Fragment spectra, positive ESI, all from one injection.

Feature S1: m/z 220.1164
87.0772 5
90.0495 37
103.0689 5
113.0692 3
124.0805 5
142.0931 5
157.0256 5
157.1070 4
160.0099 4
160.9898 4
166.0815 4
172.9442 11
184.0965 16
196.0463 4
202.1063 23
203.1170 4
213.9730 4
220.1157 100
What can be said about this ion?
Best ion formula, uncertain: C9H18NO5+. tR 0.9 min.

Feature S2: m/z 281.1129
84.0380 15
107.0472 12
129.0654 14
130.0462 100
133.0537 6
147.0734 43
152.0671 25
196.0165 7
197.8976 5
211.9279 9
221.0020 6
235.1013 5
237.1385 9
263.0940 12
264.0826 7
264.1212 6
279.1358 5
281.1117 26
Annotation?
Composition C13H17N2O5+; not identified further. A better scan would help confirm this. Some main peaks are unassigned, so the spectrum may be mixed. tR 0.9 min.

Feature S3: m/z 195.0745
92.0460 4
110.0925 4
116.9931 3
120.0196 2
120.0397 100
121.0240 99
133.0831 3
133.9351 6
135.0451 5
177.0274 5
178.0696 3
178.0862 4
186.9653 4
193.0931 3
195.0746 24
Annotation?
Composition C9H11N2O3+; not identified further. A better scan would help confirm this. Some main peaks are unassigned, so the spectrum may be mixed. tR 1.0 min.

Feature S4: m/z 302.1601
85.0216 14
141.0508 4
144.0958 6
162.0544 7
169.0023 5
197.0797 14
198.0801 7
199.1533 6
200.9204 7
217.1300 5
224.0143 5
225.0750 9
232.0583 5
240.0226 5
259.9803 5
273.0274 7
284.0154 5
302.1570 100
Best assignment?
Best ion formula, uncertain: C14H24NO6+. A better scan would help confirm this. tR 1.0 min.

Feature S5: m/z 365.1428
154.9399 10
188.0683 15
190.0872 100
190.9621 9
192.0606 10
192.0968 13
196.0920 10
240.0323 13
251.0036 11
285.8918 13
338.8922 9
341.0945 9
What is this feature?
Formula candidates: C20H21N4OS+ (score 0.12, explains 66%). tR 1.0 min.

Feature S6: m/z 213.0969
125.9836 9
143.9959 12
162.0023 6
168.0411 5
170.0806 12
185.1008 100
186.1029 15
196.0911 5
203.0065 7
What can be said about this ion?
Tentatively CN(C=O)c1c(N)n(C)c(=O)n(C)c1=O (C8H12N4O3, [M+H]+). A better scan would help confirm this. tR 1.1 min.
Chance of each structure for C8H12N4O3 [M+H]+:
- CN(C=O)c1c(N)n(C)c(=O)n(C)c1=O: 0.57
- none of these: 0.43
Fragment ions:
- 185.1008 C7H13N4O2+ loss of CO
- 168.0411 C6H6N3O3+ loss of C2H7N

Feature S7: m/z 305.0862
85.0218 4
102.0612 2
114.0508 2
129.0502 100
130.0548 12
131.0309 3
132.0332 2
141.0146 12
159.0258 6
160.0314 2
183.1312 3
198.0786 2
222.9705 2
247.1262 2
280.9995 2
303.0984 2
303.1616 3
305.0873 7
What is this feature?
Composition C12H17O9+; not identified further. A better scan would help confirm this. Some main peaks are unassigned, so the spectrum may be mixed. tR 1.1 min.

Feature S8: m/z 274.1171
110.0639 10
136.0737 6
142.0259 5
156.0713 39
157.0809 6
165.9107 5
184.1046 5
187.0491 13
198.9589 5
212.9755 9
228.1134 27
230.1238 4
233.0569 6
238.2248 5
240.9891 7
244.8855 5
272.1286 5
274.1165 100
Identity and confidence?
Composition C14H16N3O3+; not identified further. A better scan would help confirm this. tR 1.2 min.

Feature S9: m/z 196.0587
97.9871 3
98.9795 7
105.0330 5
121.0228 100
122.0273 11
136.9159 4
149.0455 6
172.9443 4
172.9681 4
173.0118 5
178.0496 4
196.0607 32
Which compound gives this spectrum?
Composition C9H10NO4+; not identified further. A better scan would help confirm this. Some main peaks are unassigned, so the spectrum may be mixed. tR 1.2 min.

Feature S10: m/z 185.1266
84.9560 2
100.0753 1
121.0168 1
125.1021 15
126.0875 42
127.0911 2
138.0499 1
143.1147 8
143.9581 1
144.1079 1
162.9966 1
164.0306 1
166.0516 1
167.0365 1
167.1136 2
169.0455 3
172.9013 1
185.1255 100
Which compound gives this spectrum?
Composition C9H17N2O2+; not identified further. A better scan would help confirm this. tR 1.2 min.

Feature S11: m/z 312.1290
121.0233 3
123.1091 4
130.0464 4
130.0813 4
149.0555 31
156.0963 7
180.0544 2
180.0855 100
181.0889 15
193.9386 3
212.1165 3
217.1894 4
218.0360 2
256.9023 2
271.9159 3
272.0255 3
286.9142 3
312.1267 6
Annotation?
[M+H]+ of C12H17N5O5; a weak lead is N2,N2-Dimethylguanosine, CN(C)c1nc2c(ncn2C2OC(CO)C(O)C2O)c(=O)[nH]1 or something close to it. tR 1.3 min.
Chance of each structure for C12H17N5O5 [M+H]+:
- N2,N2-Dimethylguanosine, CN(C)c1nc2c(ncn2C2OC(CO)C(O)C2O)c(=O)[nH]1: 0.47
- none of these: 0.53
Fragment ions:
- 312.1267 C12H18N5O5+ precursor
- 149.0555 C4H9N2O4+

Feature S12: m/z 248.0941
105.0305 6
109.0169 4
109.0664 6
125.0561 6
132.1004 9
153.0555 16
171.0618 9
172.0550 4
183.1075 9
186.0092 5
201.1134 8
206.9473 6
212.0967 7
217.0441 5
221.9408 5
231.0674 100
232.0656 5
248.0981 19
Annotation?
Best ion formula, uncertain: C10H18NO4S+. A better scan would help confirm this. tR 1.3 min.
Fragment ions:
- 231.0674 C10H15O4S+ loss of NH3
- 153.0555 C8H9O3+ loss of C2H9NOS
- 132.1004 C6H14NO2+

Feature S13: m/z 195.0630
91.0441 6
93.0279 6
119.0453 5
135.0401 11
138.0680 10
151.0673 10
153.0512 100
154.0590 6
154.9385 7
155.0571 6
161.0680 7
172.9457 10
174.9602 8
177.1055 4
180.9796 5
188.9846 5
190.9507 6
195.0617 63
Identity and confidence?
Mass differences fit C2H2O to 153.0512, C2H4O2 to 135.0401. tR 1.3 min.

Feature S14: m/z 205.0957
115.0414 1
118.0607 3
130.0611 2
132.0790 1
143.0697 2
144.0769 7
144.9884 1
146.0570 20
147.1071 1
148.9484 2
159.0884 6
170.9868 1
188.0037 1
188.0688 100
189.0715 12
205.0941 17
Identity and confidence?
Tentatively Tryptophan, NC(Cc1c[nH]c2ccccc12)C(=O)O (C11H12N2O2, [M+H]+). A better scan would help confirm this. tR 1.4 min.
Chance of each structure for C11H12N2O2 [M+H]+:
- Tryptophan, NC(Cc1c[nH]c2ccccc12)C(=O)O: 0.67
- none of these: 0.33
Fragment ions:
- 205.0941 C11H13N2O2+ precursor
- 188.0688 C11H10NO2+ loss of NH3

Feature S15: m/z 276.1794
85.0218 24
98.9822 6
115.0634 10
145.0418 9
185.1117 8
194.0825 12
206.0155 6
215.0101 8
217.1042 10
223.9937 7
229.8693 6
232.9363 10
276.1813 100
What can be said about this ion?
Composition C13H26NO5+; not identified further. A better scan would help confirm this. tR 1.5 min.

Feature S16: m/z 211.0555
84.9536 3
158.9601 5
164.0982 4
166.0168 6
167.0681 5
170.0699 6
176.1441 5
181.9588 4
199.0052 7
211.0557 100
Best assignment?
Best ion formula, uncertain: C8H12NaO5+. This ion alone may not settle the call. tR 1.6 min.

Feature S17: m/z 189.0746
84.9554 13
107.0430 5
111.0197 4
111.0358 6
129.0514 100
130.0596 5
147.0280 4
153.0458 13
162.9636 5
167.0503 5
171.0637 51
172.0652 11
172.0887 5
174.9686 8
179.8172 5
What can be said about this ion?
Composition C8H13O5+; not identified further. A better scan would help confirm this. Some main peaks are unassigned, so the spectrum may be mixed. tR 1.7 min.

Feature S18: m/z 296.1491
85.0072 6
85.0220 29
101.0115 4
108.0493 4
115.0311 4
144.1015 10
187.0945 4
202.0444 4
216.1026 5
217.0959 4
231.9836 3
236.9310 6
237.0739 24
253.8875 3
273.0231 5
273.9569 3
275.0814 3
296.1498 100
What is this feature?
Best ion formula, uncertain: C15H22NO5+. A better scan would help confirm this. tR 1.7 min.

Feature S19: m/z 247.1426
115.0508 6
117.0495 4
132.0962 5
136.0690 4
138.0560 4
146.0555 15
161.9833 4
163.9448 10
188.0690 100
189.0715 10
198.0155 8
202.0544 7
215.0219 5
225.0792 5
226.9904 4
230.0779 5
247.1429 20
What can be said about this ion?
Best ion formula, uncertain: C14H19N2O2+. A better scan would help confirm this. tR 2.0 min.
Fragment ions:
- 247.1429 C14H19N2O2+ precursor
- 188.0690 C11H10NO2+ loss of C3H9N
- 115.0508 C4H7N2O2+

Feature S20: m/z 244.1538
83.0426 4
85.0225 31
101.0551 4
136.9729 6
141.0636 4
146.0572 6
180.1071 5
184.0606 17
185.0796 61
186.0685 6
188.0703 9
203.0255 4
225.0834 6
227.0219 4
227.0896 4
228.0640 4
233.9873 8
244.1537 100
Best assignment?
Composition C12H22NO4+; not identified further. A better scan would help confirm this. tR 2.0 min.

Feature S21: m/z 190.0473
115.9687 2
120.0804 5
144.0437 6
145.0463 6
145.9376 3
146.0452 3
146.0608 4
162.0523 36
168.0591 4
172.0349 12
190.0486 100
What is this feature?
Mass differences fit H2O to 172.0349, CO to 162.0523. tR 2.0 min.

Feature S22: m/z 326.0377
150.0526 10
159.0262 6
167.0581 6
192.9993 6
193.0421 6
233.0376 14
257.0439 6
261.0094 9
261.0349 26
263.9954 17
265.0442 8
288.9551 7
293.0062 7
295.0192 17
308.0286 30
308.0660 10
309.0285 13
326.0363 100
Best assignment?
[M+H]+ of C11H11N5O3S2, probably Urothion, CSc1c(C(O)CO)sc2nc3nc(N)[nH]c(=O)c3nc12. tR 2.1 min.

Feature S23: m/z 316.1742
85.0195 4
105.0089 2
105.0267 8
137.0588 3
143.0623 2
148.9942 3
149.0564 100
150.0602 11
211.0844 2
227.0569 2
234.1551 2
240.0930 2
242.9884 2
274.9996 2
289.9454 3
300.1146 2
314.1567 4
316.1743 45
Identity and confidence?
Best ion formula, uncertain: C15H26NO6+. Some main peaks are unassigned, so the spectrum may be mixed. tR 2.1 min.

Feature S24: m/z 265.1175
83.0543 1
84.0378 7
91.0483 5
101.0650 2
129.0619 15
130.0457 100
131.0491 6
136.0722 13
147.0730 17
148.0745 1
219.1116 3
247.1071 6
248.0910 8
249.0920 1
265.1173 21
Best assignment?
C13H16N2O4, seen as [M+H]+; assigned to Phenylacetylglutamine, NC(=O)CCC(NC(=O)Cc1ccccc1)C(=O)O. Some main peaks are unassigned, so the spectrum may be mixed. tR 2.2 min.

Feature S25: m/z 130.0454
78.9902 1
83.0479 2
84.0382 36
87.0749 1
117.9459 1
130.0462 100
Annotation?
Best ion formula, uncertain: C6H6F2N+. A better scan would help confirm this. tR 2.2 min.

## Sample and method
Source: Homo sapiens
MS platform: maXis
Clinical group: healthy
Material: urine
Project: DrugMetabolism
Tags: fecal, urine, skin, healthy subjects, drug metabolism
